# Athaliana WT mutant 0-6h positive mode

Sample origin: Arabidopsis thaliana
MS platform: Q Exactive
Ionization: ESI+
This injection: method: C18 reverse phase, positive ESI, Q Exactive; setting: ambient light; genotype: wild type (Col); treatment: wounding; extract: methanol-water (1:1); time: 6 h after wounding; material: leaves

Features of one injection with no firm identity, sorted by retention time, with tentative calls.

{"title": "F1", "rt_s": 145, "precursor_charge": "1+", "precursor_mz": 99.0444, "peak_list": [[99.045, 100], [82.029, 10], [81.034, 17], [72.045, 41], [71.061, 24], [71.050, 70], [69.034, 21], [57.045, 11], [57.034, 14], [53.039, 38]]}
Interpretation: Likely formula C5H6O2 ([M+H]+, ion C5H7O2+). Estimated probability 0.84.
Structure candidates, most likely first: Levulinic acid, CC(=O)CCC(=O)O as [M+H-H2O]+: 0.12; 3-methylidene-1,4-dioxine, C=C1COC=CO1 as [M+H]+: 0.05; CC1C=CC(=O)O1 as [M+H]+: 0.04; alpha-Angelica lactone, CC1=CCC(=O)O1 as [M+H]+: 0.04; not listed: 0.75
Annotated peaks: 53.039 C4H5+; 57.034 C3H5O+; 69.034 C4H5O+; 71.050 C4H7O+; 81.034 C5H5O+; 99.045 C5H7O2+ precursor

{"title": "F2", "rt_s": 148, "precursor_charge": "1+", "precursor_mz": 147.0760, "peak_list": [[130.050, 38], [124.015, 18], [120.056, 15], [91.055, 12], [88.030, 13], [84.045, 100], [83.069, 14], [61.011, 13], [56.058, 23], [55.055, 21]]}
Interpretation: [M+H]+ of C5H10N2O3; best candidate, uncertain: Glutamine, NC(=O)CCC(N)C(=O)O. Likely class: Carboxylic acids and derivatives. Estimated probability 0.50.
Structure candidates for C5H10N2O3 [M+H]+, most likely first: Glutamine, NC(=O)CCC(N)C(=O)O: 0.50; not listed: 0.50
Annotated peaks: 55.055 C4H7+; 84.045 C4H6NO+; 130.050 C5H8NO3+

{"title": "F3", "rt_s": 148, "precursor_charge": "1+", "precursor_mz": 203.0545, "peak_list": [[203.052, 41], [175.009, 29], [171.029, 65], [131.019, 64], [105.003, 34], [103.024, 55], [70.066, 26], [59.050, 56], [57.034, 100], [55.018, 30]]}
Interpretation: Precursor loses CH4O to 171.029. Small ions: 59.050 C3H7O+, 57.034 C3H5O+, 55.018 C3H3O+.

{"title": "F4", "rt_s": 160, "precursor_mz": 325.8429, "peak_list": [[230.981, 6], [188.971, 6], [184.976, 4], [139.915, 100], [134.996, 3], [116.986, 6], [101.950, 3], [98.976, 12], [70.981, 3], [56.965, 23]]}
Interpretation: Likely inorganic or metal-containing ion. Estimated probability 0.80.

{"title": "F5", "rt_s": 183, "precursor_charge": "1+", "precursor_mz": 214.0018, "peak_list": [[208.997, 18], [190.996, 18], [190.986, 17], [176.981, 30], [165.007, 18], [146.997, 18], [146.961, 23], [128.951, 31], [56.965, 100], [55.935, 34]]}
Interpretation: Likely inorganic or metal-containing ion. Estimated probability 0.80.

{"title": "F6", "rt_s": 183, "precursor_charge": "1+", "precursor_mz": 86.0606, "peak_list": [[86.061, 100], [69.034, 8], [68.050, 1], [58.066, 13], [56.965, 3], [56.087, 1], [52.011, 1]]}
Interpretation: Precursor loses NH3 to 69.034, CO to 58.066. Small ions: 69.034 C4H5O+, 68.050 C4H6N+, 58.066 C3H8N+.

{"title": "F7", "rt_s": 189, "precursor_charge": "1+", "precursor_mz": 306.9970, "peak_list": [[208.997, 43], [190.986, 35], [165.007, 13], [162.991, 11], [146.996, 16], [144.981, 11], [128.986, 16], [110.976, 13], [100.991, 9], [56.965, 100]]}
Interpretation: Likely calcium adduct ion: CaC9H10NO7Na+. Estimated probability 0.61.

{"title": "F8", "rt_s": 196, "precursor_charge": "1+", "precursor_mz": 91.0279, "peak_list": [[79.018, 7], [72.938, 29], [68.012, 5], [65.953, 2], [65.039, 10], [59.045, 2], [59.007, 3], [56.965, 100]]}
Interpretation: Unknown.

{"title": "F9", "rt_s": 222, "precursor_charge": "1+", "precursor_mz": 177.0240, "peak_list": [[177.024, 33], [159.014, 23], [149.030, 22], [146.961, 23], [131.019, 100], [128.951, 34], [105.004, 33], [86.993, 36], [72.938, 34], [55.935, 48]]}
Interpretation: Precursor loses H2O to 159.014, CO to 149.030, CH2O2 to 131.019.

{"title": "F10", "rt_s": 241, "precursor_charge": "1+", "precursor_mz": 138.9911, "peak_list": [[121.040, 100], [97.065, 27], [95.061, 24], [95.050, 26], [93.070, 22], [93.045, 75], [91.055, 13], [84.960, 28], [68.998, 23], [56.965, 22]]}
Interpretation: Precursor loses 3 H2O to 84.960.

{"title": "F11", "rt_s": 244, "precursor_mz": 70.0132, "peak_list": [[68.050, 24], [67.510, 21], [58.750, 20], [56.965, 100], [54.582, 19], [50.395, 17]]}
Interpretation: Likely inorganic or metal-containing ion. A better scan would help confirm this. Estimated probability 0.78.

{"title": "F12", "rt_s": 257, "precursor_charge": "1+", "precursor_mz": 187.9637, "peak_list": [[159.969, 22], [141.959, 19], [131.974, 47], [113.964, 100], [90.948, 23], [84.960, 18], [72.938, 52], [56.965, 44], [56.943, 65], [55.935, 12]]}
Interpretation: Likely inorganic or metal-containing ion. Estimated probability 0.80.

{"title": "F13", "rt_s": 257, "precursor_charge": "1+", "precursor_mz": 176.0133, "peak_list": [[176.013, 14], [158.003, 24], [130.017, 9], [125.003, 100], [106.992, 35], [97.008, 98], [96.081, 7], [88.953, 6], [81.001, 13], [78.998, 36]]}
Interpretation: Precursor loses H2O to 158.003.

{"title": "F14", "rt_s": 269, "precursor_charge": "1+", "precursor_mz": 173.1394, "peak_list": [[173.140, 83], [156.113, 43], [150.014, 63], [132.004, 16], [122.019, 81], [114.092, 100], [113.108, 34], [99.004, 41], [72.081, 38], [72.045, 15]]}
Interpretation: Tentatively Acetylagmatine, CC(=O)NCCCCNC(=N)N or a related isomer (C7H16N4O, [M+H]+). Estimated probability 0.58.
Structure candidates for C7H16N4O [M+H]+, most likely first: Acetylagmatine, CC(=O)NCCCCNC(=N)N: 0.43; not listed: 0.57
Annotated peaks: 72.045 C3H6NO+; 72.081 C4H10N+; 113.108 C6H13N2+; 114.092 C6H12NO+; 156.113 C7H14N3O+; 173.140 C7H17N4O+ precursor

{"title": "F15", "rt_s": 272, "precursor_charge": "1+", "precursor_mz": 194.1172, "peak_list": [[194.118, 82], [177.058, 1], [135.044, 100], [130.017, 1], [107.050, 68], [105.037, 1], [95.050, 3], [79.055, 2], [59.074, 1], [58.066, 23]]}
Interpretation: Tentatively (4-carboxyphenyl)methyl-trimethylazanium, C[N+](C)(C)Cc1ccc(C(=O)O)cc1 or a related isomer (C11H16NO2, [M]+). Estimated probability 0.52.
Structure candidates for C11H16NO2 [M]+, most likely first: (4-carboxyphenyl)methyl-trimethylazanium, C[N+](C)(C)Cc1ccc(C(=O)O)cc1: 0.49; (3-carboxyphenyl)methyl-trimethylazanium, C[N+](C)(C)Cc1cccc(C(=O)O)c1: 0.06; not listed: 0.45
Annotated peaks: 58.066 C3H8N+; 107.050 C7H7O+; 135.044 C8H7O2+; 194.118 C11H16NO2+ precursor
